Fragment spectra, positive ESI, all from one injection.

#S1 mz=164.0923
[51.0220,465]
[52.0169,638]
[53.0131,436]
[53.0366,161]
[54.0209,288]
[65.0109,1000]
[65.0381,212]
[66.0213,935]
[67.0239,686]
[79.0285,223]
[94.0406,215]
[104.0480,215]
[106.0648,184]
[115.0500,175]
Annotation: The ion is C7H10N5+. A better scan would help confirm this. (p = 0.97). It comes off at 39 s.
Peak assignments: m/z 94.0406 C4H4N3+ (C3H6N2 lost); m/z 79.0285 C4H3N2+ (C3H7N3 lost); m/z 53.0131 C2HN2+ (C5H9N3 lost); m/z 52.0169 C3H2N+ (C4H8N4 lost); m/z 51.0220 C4H3+ (C3H7N5 lost)

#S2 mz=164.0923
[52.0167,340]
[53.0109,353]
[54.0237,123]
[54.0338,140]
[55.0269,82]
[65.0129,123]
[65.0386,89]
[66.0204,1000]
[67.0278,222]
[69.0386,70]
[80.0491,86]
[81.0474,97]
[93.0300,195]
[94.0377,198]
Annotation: Likely 6-dimethylaminopurine, CN(C)c1ncnc2nc[nH]c12 (C7H9N5, [M+H]+). (p = 0.85). It comes off at 39 s.
Candidates for C7H9N5 [M+H]+, with the chance of each: 6-dimethylaminopurine, CN(C)c1ncnc2nc[nH]c12, p=0.85; none of these, p=0.15
Peak assignments: m/z 80.0491 C5H6N+ (C2H4N4 lost); m/z 67.0278 C3H3N2+ (C4H7N3 lost); m/z 65.0129 C3HN2+ (C4H9N3 lost); m/z 54.0338 C3H4N+ (C4H6N4 lost); m/z 52.0167 C3H2N+ (C4H8N4 lost)

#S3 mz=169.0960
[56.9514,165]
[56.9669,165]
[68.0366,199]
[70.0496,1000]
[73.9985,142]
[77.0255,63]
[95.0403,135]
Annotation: Tentative composition C8H13N2O2+. A better scan would help confirm this. Much of the strong signal is not assigned to this ion. It comes off at 41 s.

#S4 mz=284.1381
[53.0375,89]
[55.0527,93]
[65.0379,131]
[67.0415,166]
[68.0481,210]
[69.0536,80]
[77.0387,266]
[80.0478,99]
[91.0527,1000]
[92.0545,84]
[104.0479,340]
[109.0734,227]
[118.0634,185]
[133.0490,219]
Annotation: C16H18N3O2+; most likely C16H17N3O2 as [M+H]+. No structure assigned. (p = 0.78). It comes off at 50 s.
Peak assignments: m/z 118.0634 C8H8N+ (C8H10N2O2 lost); m/z 104.0479 C7H6N+ (C9H12N2O2 lost); m/z 91.0527 C7H7+ (C9H11N3O2 lost); m/z 80.0478 C5H6N+; m/z 77.0387 C6H5+; m/z 68.0481 C4H6N+; m/z 65.0379 C5H5+; m/z 55.0527 C4H7+; m/z 53.0375 C4H5+

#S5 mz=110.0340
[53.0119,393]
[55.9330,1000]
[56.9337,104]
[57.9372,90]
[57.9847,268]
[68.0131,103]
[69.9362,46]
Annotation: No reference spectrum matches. No formula scored well. Low-mass fragments fit 68.0131 C3H2NO+, 53.0119 C2HN2+. It comes off at 49 s.

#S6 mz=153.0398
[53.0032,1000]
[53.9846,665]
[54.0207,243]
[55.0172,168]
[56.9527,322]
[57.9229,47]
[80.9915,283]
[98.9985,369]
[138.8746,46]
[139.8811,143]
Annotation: Tentative composition C5H5N4O2+. A better scan would help confirm this. Much of the strong signal is not assigned to this ion. It comes off at 40 s.

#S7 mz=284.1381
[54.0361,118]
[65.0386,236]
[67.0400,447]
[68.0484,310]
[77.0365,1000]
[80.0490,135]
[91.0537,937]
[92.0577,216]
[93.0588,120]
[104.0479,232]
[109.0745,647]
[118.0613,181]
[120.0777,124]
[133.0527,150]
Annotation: C16H18N3O2+; most likely C16H17N3O2 as [M+H]+. No structure assigned. (p = 0.78). It comes off at 50 s.
Peak assignments: m/z 120.0777 C3H10N3O2+ (C13H8 lost); m/z 118.0613 C3H8N3O2+ (C13H10 lost); m/z 109.0745 C6H9N2+ (C10H9NO2 lost); m/z 104.0479 C7H6N+ (C9H12N2O2 lost); m/z 91.0537 C7H7+ (C9H11N3O2 lost); m/z 80.0490 C5H6N+; m/z 68.0484 C4H6N+; m/z 65.0386 C5H5+

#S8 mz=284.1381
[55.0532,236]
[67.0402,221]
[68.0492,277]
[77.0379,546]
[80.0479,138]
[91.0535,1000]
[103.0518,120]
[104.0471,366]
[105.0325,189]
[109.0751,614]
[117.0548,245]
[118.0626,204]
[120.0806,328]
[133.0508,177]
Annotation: C16H18N3O2+; most likely C16H17N3O2 as [M+H]+. No structure assigned. (p = 0.79). It comes off at 49 s.
Peak assignments: m/z 120.0806 C8H10N+ (C8H8N2O2 lost); m/z 109.0751 C6H9N2+ (C10H9NO2 lost); m/z 105.0325 C7H5O+ (C9H13N3O lost); m/z 91.0535 C7H7+ (C9H11N3O2 lost); m/z 80.0479 C5H6N+; m/z 77.0379 C6H5+; m/z 68.0492 C4H6N+; m/z 55.0532 C4H7+

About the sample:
Sample origin: Antarctic bacteria
Acquired on: Agilent QTOF
Study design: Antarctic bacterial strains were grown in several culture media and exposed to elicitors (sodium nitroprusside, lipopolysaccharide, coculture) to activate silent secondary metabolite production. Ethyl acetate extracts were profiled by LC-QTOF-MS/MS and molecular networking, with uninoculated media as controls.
Sample: medium: M2
Title: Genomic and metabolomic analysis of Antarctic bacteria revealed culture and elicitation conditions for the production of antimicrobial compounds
